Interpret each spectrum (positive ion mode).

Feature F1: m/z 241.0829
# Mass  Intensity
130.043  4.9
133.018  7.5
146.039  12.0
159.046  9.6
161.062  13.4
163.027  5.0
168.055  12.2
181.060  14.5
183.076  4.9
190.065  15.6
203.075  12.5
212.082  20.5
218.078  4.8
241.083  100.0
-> Neutral losses: C2H4O2 to 181.060. No formula scored well. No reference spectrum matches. RT = 2.7 min

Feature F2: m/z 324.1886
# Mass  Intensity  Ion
87.047  9.9
131.078  9.6
163.078  16.3
166.120  13.4  C8H17NNaO+
181.096  100.0  C9H13N2O2+
182.091  17.9  C8H12N3O2+
184.118  10.5
196.040  9.9
218.114  11.5
250.078  10.5
257.108  17.9
267.115  9.3
287.032  9.6
322.666  10.5
-> Best ion formula, uncertain: C14H27N3NaO4+. This ion alone may not settle the call. (p = 0.68). RT = 2.7 min

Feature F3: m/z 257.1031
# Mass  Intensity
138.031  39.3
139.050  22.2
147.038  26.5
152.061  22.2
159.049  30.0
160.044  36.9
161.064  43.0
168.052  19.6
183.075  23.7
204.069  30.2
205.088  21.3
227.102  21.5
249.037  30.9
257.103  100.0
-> Small ions: 139.050 C6H7N2O2+. No formula scored well. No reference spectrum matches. RT = 2.7 min

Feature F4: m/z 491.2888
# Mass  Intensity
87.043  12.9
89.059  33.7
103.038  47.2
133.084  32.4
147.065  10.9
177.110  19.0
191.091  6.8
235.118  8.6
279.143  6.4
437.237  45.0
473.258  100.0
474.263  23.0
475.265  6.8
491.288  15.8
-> Best ion formula, uncertain: C28H44O5P+. This spectrum alone may not be enough to confirm it. RT = 2.7 min

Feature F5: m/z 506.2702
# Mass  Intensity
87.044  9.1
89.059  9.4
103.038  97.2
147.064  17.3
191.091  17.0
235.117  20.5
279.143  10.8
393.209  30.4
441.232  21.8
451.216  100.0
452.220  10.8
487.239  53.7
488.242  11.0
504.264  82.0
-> Small ions: 103.038 C4H7O3+, 89.059 C4H9O2+, 87.044 C4H7O2+. No formula scored well. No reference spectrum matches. RT = 2.8 min

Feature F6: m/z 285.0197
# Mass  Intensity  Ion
92.048  19.6
108.044  26.2  C6H6NO+
125.060  2.1
130.013  8.8
139.113  2.0
149.139  2.4
155.983  2.0
156.010  100.0  C4H4N4OS+•
157.010  7.5
267.161  2.6
285.019  30.0  precursor
-> [M+H]+ of C10H9ClN4O2S, probably Sulfachloropyridazine, Nc1ccc(S(=O)(=O)Nc2ccc(Cl)nn2)cc1. Likely class: Benzene and substituted derivatives. (p = 0.89). RT = 2.8 min.
Structure candidates for C10H9ClN4O2S [M+H]+, most likely first: Sulfachloropyridazine, Nc1ccc(S(=O)(=O)Nc2ccc(Cl)nn2)cc1: 0.89 | Sulfaclozine, Nc1ccc(S(=O)(=O)Nc2cncc(Cl)n2)cc1: 0.04 | other: 0.07

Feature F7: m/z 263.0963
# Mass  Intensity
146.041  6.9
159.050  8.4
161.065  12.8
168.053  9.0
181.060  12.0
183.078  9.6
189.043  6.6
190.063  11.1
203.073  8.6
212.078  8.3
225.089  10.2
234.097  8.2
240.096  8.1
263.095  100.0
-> No formula scored well. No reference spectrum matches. RT = 2.8 min

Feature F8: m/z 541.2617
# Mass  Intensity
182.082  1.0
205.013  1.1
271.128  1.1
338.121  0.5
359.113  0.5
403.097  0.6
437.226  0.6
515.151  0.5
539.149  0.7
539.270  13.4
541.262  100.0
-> Best ion formula, uncertain: C22H46KO12+. This ion alone may not settle the call. RT = 2.8 min

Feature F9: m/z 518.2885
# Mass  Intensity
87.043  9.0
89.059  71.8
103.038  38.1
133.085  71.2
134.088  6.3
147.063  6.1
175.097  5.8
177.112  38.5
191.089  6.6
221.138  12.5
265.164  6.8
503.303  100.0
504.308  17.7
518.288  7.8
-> Small ions: 103.038 C4H7O3+, 89.059 C4H9O2+, 87.043 C4H7O2+. Possible markers: 89.059 (polyethylene glycol unit). No formula scored well. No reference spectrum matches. RT = 2.8 min

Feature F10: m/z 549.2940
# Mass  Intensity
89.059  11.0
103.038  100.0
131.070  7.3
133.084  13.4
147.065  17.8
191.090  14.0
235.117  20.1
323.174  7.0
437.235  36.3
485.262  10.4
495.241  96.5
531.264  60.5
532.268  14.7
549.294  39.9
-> Small ions: 103.038 C4H7O3+, 89.059 C4H9O2+. No formula scored well. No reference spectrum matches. RT = 2.9 min

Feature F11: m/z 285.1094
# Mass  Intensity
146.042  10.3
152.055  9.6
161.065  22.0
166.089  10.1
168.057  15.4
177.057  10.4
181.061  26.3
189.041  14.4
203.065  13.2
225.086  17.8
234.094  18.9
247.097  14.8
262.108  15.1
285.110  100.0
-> Best ion formula, uncertain: C15H18NaO4+. A better scan would help confirm this. RT = 2.9 min

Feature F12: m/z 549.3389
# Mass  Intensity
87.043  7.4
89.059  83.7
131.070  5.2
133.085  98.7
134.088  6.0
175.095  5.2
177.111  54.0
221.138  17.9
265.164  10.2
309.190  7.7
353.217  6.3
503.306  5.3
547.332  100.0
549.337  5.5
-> Small ions: 89.059 C4H9O2+, 87.043 C4H7O2+. Possible markers: 89.059 (polyethylene glycol unit). No formula scored well. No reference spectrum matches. RT = 2.9 min

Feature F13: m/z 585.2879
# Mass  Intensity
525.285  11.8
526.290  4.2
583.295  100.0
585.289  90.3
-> Best ion formula, uncertain: C24H50KO13+. A better scan would help confirm this. RT = 2.9 min

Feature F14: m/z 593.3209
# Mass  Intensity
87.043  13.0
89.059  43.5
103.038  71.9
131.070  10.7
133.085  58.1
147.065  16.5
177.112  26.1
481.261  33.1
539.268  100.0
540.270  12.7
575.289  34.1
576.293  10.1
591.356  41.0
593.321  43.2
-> Small ions: 103.038 C4H7O3+, 89.059 C4H9O2+, 87.043 C4H7O2+. Possible markers: 89.059 (polyethylene glycol unit). Tentative formulas, best first: C34H45N2O7+, score 0.11. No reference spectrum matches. RT = 2.9 min

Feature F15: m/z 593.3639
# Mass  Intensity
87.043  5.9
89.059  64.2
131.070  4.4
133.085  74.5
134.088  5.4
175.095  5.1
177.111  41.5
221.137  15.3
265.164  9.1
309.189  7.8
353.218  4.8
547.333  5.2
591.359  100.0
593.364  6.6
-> Small ions: 89.059 C4H9O2+, 87.043 C4H7O2+. Possible markers: 89.059 (polyethylene glycol unit). No formula scored well. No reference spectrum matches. RT = 3.0 min

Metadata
Organism or sample type: Homo sapiens
Mass spectrometer: maXis
Study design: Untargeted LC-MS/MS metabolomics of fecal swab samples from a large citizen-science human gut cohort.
Material: feces
Extract: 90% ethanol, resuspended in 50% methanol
Clinical group: unhealthy (not otherwise specified)
Title: AmericanGut3K dataset
